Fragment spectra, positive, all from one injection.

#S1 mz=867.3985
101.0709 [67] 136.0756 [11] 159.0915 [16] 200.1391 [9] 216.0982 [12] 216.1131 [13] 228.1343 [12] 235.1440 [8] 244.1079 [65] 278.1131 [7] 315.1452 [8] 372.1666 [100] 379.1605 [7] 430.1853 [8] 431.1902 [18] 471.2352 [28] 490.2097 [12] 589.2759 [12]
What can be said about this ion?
Small ions: 159.0915 C10H11N2+, 136.0756 C8H10NO+, 101.0709 C4H9N2O+. No formula scored well. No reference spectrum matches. RT 173 s.

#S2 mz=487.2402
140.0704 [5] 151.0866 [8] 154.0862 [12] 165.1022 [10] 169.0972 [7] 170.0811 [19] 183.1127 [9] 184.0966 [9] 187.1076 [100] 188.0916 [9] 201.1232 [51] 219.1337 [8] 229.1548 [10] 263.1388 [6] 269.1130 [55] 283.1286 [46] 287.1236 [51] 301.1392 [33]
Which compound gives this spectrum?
Small ions: 170.0811 C8H12NO3+, 169.0972 C8H13N2O2+, 165.1022 C9H13N2O+, 154.0862 C8H12NO2+, 151.0866 C8H11N2O+, 140.0704 C7H10NO2+. No formula scored well. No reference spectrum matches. RT 173 s.

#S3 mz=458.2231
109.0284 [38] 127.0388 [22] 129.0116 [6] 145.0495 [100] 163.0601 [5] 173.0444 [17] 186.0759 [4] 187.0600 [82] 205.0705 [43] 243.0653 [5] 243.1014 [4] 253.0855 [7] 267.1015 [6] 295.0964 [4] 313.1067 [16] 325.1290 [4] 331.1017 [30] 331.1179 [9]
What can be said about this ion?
Likely formula C18H32O12 ([M+NH4]+, ion C18H36NO12+). RT 174 s.
Fragment ions: m/z 109.0284 C6H5O2+ | m/z 127.0388 C6H7O3+ | m/z 145.0495 C6H9O4+ | m/z 163.0601 C6H11O5+ | m/z 173.0444 C7H9O5+ | m/z 187.0600 C8H11O5+ | m/z 205.0705 C8H13O6+ | m/z 243.0653 C14H11O4+ | m/z 243.1014 C15H15O3+

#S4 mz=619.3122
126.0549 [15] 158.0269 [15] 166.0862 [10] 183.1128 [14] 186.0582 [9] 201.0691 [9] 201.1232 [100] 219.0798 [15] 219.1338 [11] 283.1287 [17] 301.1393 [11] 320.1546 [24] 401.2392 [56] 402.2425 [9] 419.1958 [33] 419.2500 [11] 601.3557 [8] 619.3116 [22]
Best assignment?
Tentatively Desferrioxamine Te1, O=C1CCC(=O)N(O)CCCCCNC(=O)CCC(=O)N(O)CCSCCNC(=O)CCC(=O)N(O)CCCCCN1 (C26H46N6O9S, [M+H]+). Class: Macrolactams. RT 174 s.
Chance of each structure for C26H46N6O9S [M+H]+: Desferrioxamine Te1, O=C1CCC(=O)N(O)CCCCCNC(=O)CCC(=O)N(O)CCSCCNC(=O)CCC(=O)N(O)CCCCCN1, p=0.52 | none of these, p=0.48
Fragment ions: m/z 126.0549 C6H8NO2+ | m/z 158.0269 C6H8NO2S+ | m/z 166.0862 C9H12NO2+ | m/z 183.1128 C9H15N2O2+ | m/z 186.0582 C8H12NO2S+ | m/z 201.1232 C9H17N2O3+ | m/z 219.1338 C9H19N2O4+ | m/z 320.1546 C15H22N5OS+ | m/z 401.2392 C18H33N4O6+ | m/z 419.1958 C17H31N4O6S+ | m/z 419.2500 C18H35N4O7+ | m/z 619.3116 precursor

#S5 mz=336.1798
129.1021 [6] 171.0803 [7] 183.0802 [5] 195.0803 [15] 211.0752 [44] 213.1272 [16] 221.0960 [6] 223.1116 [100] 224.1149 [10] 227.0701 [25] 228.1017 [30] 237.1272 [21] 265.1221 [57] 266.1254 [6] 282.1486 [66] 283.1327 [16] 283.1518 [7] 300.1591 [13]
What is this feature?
Tentative composition C18H26NO5+. RT 174 s.
Fragment ions: m/z 171.0803 C12H11O+ | m/z 183.0802 C13H11O+ | m/z 213.1272 C15H17O+ | m/z 221.0960 C16H13O+ | m/z 223.1116 C16H15O+ | m/z 237.1272 C17H17O+ loss of CH9NO4 | m/z 265.1221 C18H17O2+ loss of H9NO3 | m/z 282.1486 C18H20NO2+ loss of 3 H2O | m/z 283.1327 C18H19O3+ loss of 2 H2O + NH3 | m/z 300.1591 C18H22NO3+ loss of 2 H2O

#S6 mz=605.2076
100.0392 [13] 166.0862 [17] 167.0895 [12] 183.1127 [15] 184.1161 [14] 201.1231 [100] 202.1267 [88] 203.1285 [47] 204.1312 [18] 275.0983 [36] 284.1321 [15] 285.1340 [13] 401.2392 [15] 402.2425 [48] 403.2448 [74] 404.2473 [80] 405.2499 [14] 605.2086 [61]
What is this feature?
Small ions: 100.0392 C4H6NO2+. No formula scored well. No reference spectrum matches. RT 174 s.

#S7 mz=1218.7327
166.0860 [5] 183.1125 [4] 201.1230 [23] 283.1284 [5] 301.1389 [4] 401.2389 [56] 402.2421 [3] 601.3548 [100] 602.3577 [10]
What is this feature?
Composition C54H100N13O18+; not identified further. This ion alone may not settle the call. Some main peaks are unassigned, so the spectrum may be mixed. RT 177 s.

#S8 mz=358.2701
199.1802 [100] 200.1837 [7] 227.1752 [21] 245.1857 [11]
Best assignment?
Likely formula C18H35N3O4 ([M+H]+, ion C18H36N3O4+). RT 178 s.
Chance of each structure for C18H35N3O4 [M+H]+: Leu-leu-leu, CC(C)CC(N)C(=O)NC(CC(C)C)C(=O)NC(CC(C)C)C(=O)O, p=0.17 | Ile-Ile-Ile, CCC(C)C(N)C(=O)NC(C(=O)NC(C(=O)O)C(C)CC)C(C)CC, p=0.03 | none of these, p=0.80
Fragment ions: m/z 199.1802 C11H23N2O+ | m/z 227.1752 C12H23N2O2+ | m/z 245.1857 C12H25N2O3+

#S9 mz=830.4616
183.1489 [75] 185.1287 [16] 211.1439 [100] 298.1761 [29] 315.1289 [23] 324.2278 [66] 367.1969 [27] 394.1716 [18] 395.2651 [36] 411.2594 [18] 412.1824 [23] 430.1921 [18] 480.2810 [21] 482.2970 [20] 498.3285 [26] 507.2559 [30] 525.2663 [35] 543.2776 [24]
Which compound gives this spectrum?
Tentative composition C36H64N9O13+. This ion alone may not settle the call. RT 180 s.
Fragment ions: m/z 183.1489 C10H19N2O+ | m/z 185.1287 C9H17N2O2+ | m/z 211.1439 C11H19N2O2+ | m/z 324.2278 C17H30N3O3+

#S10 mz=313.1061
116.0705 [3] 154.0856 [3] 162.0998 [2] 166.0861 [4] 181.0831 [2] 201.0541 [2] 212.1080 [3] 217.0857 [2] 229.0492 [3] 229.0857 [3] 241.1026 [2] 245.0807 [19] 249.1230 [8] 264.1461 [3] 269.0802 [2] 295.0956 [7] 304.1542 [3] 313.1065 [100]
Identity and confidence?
Tentative composition C18H17O5+. RT 182 s.
Fragment ions: m/z 201.0541 C12H9O3+ | m/z 217.0857 C13H13O3+ loss of C5H4O2 | m/z 229.0492 C13H9O4+ loss of C5H8O | m/z 229.0857 C14H13O3+ loss of C4H4O2 | m/z 245.0807 C14H13O4+ loss of C4H4O | m/z 269.0802 C16H13O4+ loss of C2H4O | m/z 295.0956 C18H15O4+ loss of H2O | m/z 313.1065 precursor

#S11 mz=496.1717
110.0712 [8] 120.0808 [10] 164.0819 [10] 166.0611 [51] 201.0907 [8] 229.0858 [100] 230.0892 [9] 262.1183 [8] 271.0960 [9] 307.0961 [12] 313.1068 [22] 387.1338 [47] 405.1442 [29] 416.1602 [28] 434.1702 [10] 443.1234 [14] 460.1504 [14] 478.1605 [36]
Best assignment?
Tentative composition C25H26N3O8+. RT 184 s.
Fragment ions: m/z 110.0712 C5H8N3+ | m/z 120.0808 C8H10N+ | m/z 164.0819 C8H10N3O+ | m/z 166.0611 C7H8N3O2+ | m/z 201.0907 C13H13O2+ | m/z 229.0858 C14H13O3+ | m/z 262.1183 C13H16N3O3+ | m/z 271.0960 C16H15O4+ | m/z 307.0961 C19H15O4+ | m/z 313.1068 C18H17O5+ | m/z 387.1338 C23H19N2O4+ | m/z 405.1442 C23H21N2O5+ loss of C2H5NO3 | m/z 416.1602 C24H22N3O4+ loss of CH4O4 | m/z 434.1702 C24H24N3O5+ loss of CH2O3 | m/z 443.1234 C25H19N2O6+ loss of 2 H2O + NH3 | m/z 460.1504 C25H22N3O6+ loss of 2 H2O | m/z 478.1605 C25H24N3O7+ loss of H2O

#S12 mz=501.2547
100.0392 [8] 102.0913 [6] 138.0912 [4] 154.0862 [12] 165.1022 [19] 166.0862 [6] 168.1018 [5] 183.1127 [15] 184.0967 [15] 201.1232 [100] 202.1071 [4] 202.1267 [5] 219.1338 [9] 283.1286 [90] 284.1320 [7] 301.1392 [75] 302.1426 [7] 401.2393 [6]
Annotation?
Likely formula C22H36N4O9 ([M+H]+, ion C22H37N4O9+). RT 185 s.
Chance of each structure for C22H36N4O9 [M+H]+: O=C1CCC(=O)OC(=O)CCC(=O)N(O)CCCCCNC(=O)CCC(=O)N(O)CCCCCN1 (in silico), p=0.16 | none of these, p=0.84
Fragment ions: m/z 100.0392 C4H6NO2+ | m/z 102.0913 C5H12NO+ | m/z 154.0862 C8H12NO2+ | m/z 165.1022 C9H13N2O+ | m/z 166.0862 C9H12NO2+ | m/z 168.1018 C9H14NO2+ | m/z 183.1127 C9H15N2O2+ | m/z 184.0967 C9H14NO3+ | m/z 201.1232 C9H17N2O3+ | m/z 219.1338 C9H19N2O4+ | m/z 283.1286 C13H19N2O5+ | m/z 301.1392 C13H21N2O6+ | m/z 401.2393 C18H33N4O6+

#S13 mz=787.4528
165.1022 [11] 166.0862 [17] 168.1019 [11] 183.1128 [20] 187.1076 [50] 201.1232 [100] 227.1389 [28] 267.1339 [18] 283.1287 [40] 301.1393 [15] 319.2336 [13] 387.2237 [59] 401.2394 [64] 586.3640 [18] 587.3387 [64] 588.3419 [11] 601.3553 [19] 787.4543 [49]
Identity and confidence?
Small ions: 165.1022 C9H13N2O+. No formula scored well. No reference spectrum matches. RT 185 s.

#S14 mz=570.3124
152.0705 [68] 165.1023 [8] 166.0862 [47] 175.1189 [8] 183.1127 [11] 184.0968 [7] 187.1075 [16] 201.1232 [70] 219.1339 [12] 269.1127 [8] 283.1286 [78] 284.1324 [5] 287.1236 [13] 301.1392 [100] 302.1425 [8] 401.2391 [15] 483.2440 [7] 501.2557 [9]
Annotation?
Tentative composition C26H44N5O9+. RT 185 s.
Fragment ions: m/z 152.0705 C8H10NO2+ | m/z 165.1023 C9H13N2O+ | m/z 166.0862 C9H12NO2+ | m/z 175.1189 C6H15N4O2+ | m/z 183.1127 C9H15N2O2+ | m/z 184.0968 C9H14NO3+ | m/z 187.1075 C8H15N2O3+ | m/z 201.1232 C9H17N2O3+ | m/z 219.1339 C9H19N2O4+ | m/z 269.1127 C12H17N2O5+ | m/z 283.1286 C13H19N2O5+ | m/z 287.1236 C12H19N2O6+ | m/z 301.1392 C13H21N2O6+ | m/z 401.2391 C18H33N4O6+ | m/z 483.2440 C22H35N4O8+ loss of C4H9NO | m/z 501.2557 C22H37N4O9+ loss of C4H7N

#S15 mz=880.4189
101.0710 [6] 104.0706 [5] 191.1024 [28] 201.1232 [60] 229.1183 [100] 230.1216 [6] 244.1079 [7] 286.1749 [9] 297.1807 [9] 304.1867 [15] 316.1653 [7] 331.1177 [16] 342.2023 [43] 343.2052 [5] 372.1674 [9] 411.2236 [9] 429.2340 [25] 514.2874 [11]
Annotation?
Small ions: 104.0706 C4H10NO2+, 101.0710 C4H9N2O+. No formula scored well. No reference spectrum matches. RT 186 s.

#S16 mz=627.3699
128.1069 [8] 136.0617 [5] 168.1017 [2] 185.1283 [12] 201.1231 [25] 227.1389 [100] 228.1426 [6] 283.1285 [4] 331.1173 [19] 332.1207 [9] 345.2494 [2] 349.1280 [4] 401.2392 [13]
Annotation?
Likely formula C29H50N6O9 ([M+H]+, ion C29H51N6O9+). This scan alone may not settle the call. RT 186 s.
Chance of each structure for C29H50N6O9 [M+H]+: CCC(C)C(NC(=O)C1CCCN1C(=O)C(N)C(C)C)C(=O)NC(C(=O)N1CCCC1C(=O)NC(C(=O)O)C(C)O)C(C)O, p=0.05 | CCC(C)C(NC(=O)C1CCCN1C(=O)C(CC(C)C)NC(=O)CN)C(=O)NC(CCC(=O)O)C(=O)NC(C(=O)O)C(C)C (in silico), p=0.04 | CC(C)CC(NC(=O)C(CC(C)C)NC(=O)C1CCCN1C(=O)C1CCCN1C(=O)C(N)CO)C(=O)NC(C(=O)O)C(C)O, p=0.04 | CC(C)CC(NC(=O)C(CC(=O)O)NC(=O)C(CC(C)C)NC(=O)C(CC(C)C)NC(=O)CNC(=O)C1CCCN1)C(=O)O, p=0.03 | none of these, p=0.84
Fragment ions: m/z 128.1069 C7H14NO+ | m/z 136.0617 C5H6N5+ | m/z 185.1283 C9H17N2O2+ | m/z 201.1231 C9H17N2O3+ | m/z 227.1389 C11H19N2O3+ | m/z 283.1285 C13H19N2O5+ | m/z 401.2392 C18H33N4O6+

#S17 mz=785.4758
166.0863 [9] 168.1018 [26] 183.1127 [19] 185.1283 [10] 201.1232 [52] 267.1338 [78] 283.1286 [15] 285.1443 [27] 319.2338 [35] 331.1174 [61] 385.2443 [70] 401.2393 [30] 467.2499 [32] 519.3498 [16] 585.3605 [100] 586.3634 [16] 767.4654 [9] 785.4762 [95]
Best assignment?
Likely formula C36H64N8O11 ([M+H]+, ion C36H65N8O11+). RT 187 s.
Fragment ions: m/z 166.0863 C9H12NO2+ | m/z 168.1018 C9H14NO2+ | m/z 183.1127 C9H15N2O2+ | m/z 185.1283 C9H17N2O2+ | m/z 201.1232 C9H17N2O3+ | m/z 267.1338 C13H19N2O4+ | m/z 283.1286 C13H19N2O5+ | m/z 519.3498 C23H47N6O7+ | m/z 767.4654 C36H63N8O10+ loss of H2O | m/z 785.4762 precursor

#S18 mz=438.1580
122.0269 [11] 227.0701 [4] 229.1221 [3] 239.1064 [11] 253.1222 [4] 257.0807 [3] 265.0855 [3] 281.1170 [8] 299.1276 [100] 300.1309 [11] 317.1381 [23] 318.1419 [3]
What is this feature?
Tentative composition C21H28NO7S+. RT 188 s.
Fragment ions: m/z 122.0269 C3H8NO2S+ | m/z 239.1064 C16H15O2+ | m/z 253.1222 C17H17O2+ | m/z 281.1170 C18H17O3+ | m/z 299.1276 C18H19O4+ | m/z 317.1381 C18H21O5+

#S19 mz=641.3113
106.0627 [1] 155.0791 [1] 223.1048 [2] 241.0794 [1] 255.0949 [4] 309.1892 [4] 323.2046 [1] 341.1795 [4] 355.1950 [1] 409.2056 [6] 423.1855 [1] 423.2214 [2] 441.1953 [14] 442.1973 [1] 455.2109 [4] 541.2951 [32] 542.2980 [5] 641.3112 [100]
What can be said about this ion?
No formula scored well. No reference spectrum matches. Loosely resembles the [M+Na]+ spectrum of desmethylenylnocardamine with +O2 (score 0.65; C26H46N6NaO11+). RT 189 s.

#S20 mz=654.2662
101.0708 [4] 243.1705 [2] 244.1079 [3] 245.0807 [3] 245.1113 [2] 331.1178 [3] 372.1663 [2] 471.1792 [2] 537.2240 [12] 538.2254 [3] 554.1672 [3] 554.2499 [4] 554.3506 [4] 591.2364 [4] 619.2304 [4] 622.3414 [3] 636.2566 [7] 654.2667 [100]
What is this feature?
Neutral losses: H2O to 636.2566, H2O + NH3 to 619.2304. Small ions: 101.0708 C4H9N2O+. No formula scored well. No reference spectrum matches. RT 189 s.

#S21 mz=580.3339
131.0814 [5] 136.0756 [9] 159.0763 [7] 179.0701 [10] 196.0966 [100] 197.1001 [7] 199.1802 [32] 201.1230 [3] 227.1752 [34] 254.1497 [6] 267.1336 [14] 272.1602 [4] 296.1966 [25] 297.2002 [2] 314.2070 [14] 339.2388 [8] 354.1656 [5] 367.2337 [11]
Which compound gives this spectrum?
Tentative composition C28H46N5O8+. RT 189 s.
Fragment ions: m/z 131.0814 C5H11N2O2+ | m/z 136.0756 C8H10NO+ | m/z 159.0763 C6H11N2O3+ | m/z 179.0701 C10H11O3+ | m/z 196.0966 C10H14NO3+ | m/z 199.1802 C11H23N2O+ | m/z 227.1752 C12H23N2O2+ | m/z 254.1497 C12H20N3O3+ | m/z 267.1336 C13H19N2O4+ | m/z 296.1966 C15H26N3O3+ | m/z 314.2070 C15H28N3O4+ | m/z 354.1656 C16H24N3O6+

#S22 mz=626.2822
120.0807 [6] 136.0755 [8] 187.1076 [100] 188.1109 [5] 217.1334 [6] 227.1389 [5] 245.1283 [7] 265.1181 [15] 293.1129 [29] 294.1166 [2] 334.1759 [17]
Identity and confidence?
Small ions: 136.0755 C8H10NO+, 120.0807 C8H10N+. No formula scored well. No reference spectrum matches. RT 189 s.

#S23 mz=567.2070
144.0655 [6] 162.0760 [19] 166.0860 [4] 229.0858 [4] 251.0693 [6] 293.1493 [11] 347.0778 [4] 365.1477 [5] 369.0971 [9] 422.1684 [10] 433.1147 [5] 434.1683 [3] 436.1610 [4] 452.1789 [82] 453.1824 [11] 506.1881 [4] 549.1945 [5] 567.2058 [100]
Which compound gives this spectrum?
Small ions: 162.0760 C6H12NO4+, 144.0655 C6H10NO3+. No formula scored well. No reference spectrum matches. RT 191 s.

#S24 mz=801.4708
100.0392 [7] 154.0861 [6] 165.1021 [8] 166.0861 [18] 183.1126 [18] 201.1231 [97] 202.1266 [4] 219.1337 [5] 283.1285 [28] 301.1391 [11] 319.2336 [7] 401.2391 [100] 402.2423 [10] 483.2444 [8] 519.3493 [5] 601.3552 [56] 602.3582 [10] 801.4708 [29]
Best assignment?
Tentative composition C36H65N8O12+. RT 194 s.
Fragment ions: m/z 100.0392 C4H6NO2+ | m/z 154.0861 C8H12NO2+ | m/z 165.1021 C9H13N2O+ | m/z 166.0861 C9H12NO2+ | m/z 183.1126 C9H15N2O2+ | m/z 201.1231 C9H17N2O3+ | m/z 219.1337 C9H19N2O4+ | m/z 283.1285 C13H19N2O5+ | m/z 301.1391 C13H21N2O6+ | m/z 519.3493 C23H47N6O7+ | m/z 801.4708 precursor

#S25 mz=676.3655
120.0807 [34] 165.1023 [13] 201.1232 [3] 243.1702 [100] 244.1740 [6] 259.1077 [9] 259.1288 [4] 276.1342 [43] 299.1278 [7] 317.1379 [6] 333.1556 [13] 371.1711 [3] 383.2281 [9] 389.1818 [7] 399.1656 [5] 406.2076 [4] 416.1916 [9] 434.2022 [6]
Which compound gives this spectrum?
Tentative composition C32H50N7O9+. RT 195 s.
Fragment ions: m/z 120.0807 C8H10N+ | m/z 165.1023 C9H13N2O+ | m/z 243.1702 C12H23N2O3+ | m/z 259.1077 C14H15N2O3+ | m/z 276.1342 C14H18N3O3+ | m/z 317.1379 C18H21O5+ | m/z 434.2022 C20H28N5O6+

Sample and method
Organism or sample type: Streptomyces sp.
Acquired on: Q Exactive
Preparation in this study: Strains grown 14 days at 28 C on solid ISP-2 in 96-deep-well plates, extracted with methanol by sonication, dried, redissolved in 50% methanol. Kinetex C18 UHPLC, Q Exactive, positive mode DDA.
This injection: extract: methanol; medium: ISP-2 agar; method: C18 reversed phase, positive mode DDA, Q Exactive; material: culture extract; time: 14 days
Study: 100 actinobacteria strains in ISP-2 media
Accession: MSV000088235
